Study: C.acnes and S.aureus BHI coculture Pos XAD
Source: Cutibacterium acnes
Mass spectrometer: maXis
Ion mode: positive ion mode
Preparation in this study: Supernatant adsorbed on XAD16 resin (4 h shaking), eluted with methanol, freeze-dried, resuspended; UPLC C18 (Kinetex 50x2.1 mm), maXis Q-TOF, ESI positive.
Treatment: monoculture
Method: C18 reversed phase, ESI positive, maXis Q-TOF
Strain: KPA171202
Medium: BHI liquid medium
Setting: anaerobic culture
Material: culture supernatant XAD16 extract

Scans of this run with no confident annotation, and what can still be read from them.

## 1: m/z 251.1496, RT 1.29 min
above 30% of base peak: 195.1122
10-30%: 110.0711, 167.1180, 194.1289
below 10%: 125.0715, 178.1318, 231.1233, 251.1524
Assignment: Ion C12H19N4O2+, likely [M+H]+ of C12H18N4O2; structure open. Likely class: Carboxylic acids and derivatives.
Chance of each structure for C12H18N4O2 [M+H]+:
  Cyclo(histidyl-leucyl), CC(C)CC1NC(=O)C(Cc2cnc[nH]2)NC1=O (0.37)
  not listed (0.63)
Annotated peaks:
  251.1524 C12H19N4O2+ (precursor)
  195.1122 C10H15N2O2+ loss of C2H4N2
  194.1289 C10H16N3O+ loss of C2H3NO
  167.1180 C9H15N2O+ loss of C3H4N2O
  125.0715 C6H9N2O+
  110.0711 C5H8N3+

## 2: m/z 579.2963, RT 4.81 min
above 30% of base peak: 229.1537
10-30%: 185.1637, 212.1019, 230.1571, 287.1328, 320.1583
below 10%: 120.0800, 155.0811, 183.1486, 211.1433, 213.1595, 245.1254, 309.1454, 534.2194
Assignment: Low-mass fragments fit 155.0811 C7H11N2O2+, 120.0800 C8H10N+. No confident formula. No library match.

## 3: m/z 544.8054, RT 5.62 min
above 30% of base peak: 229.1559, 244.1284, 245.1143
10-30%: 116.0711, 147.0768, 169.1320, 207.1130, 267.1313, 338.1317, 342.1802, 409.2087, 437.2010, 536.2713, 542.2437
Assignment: Low-mass fragments fit 116.0711 C5H10NO2+. No confident formula. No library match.

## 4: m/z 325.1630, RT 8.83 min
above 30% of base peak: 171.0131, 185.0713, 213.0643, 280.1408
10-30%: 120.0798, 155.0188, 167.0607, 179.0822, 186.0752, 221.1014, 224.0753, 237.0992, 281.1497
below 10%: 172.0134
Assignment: Neutral losses: CH3NO to 280.1408. Low-mass fragments fit 120.0798 C8H10N+. Often a marker: 120.0798 (phenylalanine immonium); isomers are possible. No confident formula. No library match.

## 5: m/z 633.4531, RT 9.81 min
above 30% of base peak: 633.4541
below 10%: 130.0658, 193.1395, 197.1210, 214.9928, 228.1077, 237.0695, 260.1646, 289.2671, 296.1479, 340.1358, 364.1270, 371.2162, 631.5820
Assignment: Best ion formula, uncertain: C32H66NaO10+. Another ion of the same compound would help confirm this.

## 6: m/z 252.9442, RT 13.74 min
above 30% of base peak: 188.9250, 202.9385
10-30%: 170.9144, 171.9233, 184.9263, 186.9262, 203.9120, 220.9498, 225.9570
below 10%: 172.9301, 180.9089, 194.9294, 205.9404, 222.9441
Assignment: Likely inorganic or metal-containing ion.
